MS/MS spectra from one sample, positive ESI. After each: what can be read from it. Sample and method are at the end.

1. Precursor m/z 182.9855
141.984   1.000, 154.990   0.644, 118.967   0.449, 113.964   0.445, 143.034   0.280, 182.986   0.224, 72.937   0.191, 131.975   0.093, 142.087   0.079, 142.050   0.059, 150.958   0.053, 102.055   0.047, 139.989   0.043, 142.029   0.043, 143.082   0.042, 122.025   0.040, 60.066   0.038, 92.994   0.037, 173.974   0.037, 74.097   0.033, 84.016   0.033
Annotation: Likely inorganic or metal-containing ion. RT 6.2 min.

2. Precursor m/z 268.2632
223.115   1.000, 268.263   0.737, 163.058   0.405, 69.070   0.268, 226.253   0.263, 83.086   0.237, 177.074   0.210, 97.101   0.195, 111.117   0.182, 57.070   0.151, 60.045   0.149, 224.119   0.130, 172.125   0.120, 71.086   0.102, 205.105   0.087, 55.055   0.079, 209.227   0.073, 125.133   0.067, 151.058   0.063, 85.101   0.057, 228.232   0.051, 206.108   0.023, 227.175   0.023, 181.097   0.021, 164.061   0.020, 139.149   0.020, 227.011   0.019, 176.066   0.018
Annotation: Best ion formula, uncertain: C17H34NO+. RT 6.1 min.

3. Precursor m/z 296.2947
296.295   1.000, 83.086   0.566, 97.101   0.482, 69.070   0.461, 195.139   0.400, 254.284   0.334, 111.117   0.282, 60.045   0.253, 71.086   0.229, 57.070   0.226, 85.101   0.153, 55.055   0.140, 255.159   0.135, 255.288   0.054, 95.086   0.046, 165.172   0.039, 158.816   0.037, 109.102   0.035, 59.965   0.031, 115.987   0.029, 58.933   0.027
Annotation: Best ion formula, uncertain: C19H38NO+. RT 6.2 min.
Peaks:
296.295 = C19H38NO+ (precursor)
254.284 = C17H36N+ (C2H2O lost)
111.117 = C8H15+ (C11H23NO lost)
109.102 = C8H13+ (C11H25NO lost)
97.101 = C7H13+ (C12H25NO lost)
95.086 = C7H11+
85.101 = C6H13+
83.086 = C6H11+
71.086 = C5H11+
69.070 = C5H9+
60.045 = C2H6NO+
57.070 = C4H9+
55.055 = C4H7+

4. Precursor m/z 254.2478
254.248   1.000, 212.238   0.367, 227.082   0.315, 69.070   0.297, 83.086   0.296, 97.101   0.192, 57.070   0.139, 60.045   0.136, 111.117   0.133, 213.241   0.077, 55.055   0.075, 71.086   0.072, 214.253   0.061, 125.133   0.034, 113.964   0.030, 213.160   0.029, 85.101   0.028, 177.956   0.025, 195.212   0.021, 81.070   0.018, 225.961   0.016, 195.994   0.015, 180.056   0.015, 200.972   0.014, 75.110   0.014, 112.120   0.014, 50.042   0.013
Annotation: Ion C16H32NO+, likely [M+H]+ of C16H31NO; structure open. RT 6.1 min.
Peaks:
254.248 = C16H32NO+ (precursor)
212.238 = C14H30N+ (C2H2O lost)
195.212 = C14H27+ (C2H5NO lost)
125.133 = C9H17+ (C7H15NO lost)
111.117 = C8H15+ (C8H17NO lost)
97.101 = C7H13+ (C9H19NO lost)
85.101 = C6H13+ (C10H19NO lost)
83.086 = C6H11+ (C10H21NO lost)
81.070 = C6H9+ (C10H23NO lost)
71.086 = C5H11+ (C11H21NO lost)
69.070 = C5H9+ (C11H23NO lost)
60.045 = C2H6NO+ (C14H26 lost)
57.070 = C4H9+ (C12H23NO lost)
55.055 = C4H7+ (C12H25NO lost)

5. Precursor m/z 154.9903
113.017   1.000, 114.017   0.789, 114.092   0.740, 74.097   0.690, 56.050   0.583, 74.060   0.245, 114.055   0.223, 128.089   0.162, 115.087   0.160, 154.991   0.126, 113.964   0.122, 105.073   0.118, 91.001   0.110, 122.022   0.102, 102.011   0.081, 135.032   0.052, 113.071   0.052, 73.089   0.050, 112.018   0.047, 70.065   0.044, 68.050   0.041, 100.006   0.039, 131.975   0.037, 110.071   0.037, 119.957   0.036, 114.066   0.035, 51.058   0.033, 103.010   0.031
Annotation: No formula scored well. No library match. RT 6.2 min.

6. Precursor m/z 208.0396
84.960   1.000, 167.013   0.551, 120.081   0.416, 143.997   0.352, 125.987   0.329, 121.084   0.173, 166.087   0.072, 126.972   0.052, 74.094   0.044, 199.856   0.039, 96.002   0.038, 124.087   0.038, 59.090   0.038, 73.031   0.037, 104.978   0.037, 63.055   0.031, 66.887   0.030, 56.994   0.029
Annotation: No formula scored well. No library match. RT 6.0 min.

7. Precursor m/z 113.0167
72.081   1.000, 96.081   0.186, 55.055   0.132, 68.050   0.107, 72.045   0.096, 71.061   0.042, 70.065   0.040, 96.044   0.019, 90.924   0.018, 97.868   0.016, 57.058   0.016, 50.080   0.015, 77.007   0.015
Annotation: No formula scored well. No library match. RT 6.1 min.

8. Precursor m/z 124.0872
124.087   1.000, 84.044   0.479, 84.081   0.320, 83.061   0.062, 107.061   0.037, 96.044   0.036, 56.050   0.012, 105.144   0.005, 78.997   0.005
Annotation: Ion C6H10N3+, likely [M+H]+ of C6H9N3; structure open. RT 6.2 min.

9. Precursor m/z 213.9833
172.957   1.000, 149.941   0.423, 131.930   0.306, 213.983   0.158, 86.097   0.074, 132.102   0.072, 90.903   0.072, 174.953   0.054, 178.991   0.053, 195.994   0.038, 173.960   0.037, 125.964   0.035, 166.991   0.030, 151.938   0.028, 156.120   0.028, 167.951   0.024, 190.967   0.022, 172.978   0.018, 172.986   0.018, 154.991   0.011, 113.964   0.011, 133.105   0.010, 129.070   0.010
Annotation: Likely inorganic or metal-containing ion. RT 6.2 min.

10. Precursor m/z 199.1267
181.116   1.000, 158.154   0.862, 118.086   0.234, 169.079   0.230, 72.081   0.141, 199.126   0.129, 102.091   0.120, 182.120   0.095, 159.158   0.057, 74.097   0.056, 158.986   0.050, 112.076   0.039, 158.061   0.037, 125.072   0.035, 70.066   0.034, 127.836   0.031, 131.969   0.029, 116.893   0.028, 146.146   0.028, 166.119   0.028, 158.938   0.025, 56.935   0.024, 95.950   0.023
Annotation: Precursor loses H2O to 181.116. Small ions: 74.097 C4H12N+, 72.081 C4H10N+. No formula scored well. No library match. RT 6.4 min.

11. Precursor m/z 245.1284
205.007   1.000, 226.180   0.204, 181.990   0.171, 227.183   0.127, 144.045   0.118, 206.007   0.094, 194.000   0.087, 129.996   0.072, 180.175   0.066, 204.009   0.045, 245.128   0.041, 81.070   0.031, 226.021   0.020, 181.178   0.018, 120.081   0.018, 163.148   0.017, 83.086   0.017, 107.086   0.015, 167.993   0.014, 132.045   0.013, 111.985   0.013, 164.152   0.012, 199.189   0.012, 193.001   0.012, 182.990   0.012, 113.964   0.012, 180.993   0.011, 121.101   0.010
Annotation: Best ion formula, uncertain: C14H17N2O2+. A better scan would help confirm this. Much of the strong signal is not assigned to this ion. RT 6.1 min.

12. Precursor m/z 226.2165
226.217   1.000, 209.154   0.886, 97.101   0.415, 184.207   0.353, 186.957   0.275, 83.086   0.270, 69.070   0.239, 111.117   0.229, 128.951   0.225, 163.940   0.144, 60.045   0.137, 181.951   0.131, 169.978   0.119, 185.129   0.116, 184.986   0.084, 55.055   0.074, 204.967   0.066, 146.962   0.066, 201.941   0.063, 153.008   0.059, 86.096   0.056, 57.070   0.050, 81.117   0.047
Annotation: Best ion formula, uncertain: C14H28NO+. This spectrum alone may not be enough to confirm it. RT 6.0 min.

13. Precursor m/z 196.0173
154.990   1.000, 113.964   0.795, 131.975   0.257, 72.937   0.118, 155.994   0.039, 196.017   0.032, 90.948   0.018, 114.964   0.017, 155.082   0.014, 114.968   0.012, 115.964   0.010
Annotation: Likely inorganic or metal-containing ion. RT 6.2 min.

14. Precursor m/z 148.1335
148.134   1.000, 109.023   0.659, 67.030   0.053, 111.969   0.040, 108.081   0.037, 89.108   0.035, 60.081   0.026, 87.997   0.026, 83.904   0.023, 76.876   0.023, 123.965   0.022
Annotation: Small ions: 89.108 C4H13N2+. No formula scored well. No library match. RT 6.4 min.

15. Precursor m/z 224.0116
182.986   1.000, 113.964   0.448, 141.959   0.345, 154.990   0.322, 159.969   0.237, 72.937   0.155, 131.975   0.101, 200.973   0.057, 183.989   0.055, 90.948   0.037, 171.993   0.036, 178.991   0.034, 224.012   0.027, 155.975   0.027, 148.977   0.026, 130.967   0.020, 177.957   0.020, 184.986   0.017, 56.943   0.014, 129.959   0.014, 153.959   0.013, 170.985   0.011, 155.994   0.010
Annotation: Likely inorganic or metal-containing ion. RT 6.2 min.

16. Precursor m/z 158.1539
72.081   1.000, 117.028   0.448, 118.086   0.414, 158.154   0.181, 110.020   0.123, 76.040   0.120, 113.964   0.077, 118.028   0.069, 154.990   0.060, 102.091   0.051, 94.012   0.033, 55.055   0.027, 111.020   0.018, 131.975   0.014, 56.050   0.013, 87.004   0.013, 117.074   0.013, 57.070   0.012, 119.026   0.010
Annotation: Ion C9H20NO+, likely [M+H]+ of C9H19NO; structure open. RT 6.2 min.

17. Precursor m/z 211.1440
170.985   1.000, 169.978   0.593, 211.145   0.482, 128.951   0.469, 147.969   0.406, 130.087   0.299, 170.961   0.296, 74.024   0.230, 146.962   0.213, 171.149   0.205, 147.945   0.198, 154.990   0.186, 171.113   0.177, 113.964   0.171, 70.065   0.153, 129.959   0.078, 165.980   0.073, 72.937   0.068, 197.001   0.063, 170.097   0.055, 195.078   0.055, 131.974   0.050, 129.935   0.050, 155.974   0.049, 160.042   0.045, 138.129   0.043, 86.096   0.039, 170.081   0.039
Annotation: Ion formula C11H19N2O2+; adduct and structure open. A better scan would help confirm this. Much of the strong signal is not assigned to this ion. RT 6.1 min.

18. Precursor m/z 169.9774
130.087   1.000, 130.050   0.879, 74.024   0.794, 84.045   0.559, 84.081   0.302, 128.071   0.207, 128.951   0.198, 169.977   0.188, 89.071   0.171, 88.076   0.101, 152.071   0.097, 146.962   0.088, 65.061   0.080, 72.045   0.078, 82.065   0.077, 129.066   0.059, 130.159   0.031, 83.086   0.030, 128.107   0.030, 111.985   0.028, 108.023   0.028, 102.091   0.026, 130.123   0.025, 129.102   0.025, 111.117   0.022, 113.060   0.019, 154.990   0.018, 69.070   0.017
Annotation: Small ions: 74.024 C2H4NO2+. No formula scored well. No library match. RT 6.1 min.

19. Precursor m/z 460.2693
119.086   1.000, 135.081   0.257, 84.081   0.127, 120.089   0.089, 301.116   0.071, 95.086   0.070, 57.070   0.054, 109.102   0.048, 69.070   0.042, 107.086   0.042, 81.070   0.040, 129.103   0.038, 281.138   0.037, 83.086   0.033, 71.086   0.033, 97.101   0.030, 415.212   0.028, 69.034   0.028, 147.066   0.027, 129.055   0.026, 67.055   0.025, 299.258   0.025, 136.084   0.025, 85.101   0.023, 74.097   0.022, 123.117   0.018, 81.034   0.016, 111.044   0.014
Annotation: Ranked ion formulas (unconfirmed): C26H38NO6+ (score 0.69, explains 86%). Assuming C26H38NO6+: assigned ions: 135.081 C9H11O+, 119.086 C9H11+, 109.102 C8H13+, 107.086 C8H11+, 95.086 C7H11+, 84.081 C5H10N+, 81.070 C6H9+, 69.070 C5H9+, 57.070 C4H9+. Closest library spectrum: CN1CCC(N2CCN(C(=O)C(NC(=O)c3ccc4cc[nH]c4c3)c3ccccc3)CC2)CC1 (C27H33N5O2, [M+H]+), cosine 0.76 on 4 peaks; too weak to name it. RT 6.3 min.

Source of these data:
Species: Staphylococcus aureus
Instrument: Q Exactive
Study design: Exometabolomics of Staphylococcus aureus USA300 grown in two media, RPMI with 10% LB and cation-adjusted Mueller-Hinton broth, sampled over a time course.
Preparation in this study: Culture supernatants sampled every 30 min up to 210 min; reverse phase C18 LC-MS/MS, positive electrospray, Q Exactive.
Sample metadata: time: 210 min; material: culture supernatant; medium: RPMI + 10% LB; method: C18 reverse phase, positive mode, Q Exactive
Study: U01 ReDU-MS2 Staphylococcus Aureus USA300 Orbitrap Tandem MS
Tags: RPMI, CA-MHB, Exo-metabolomics
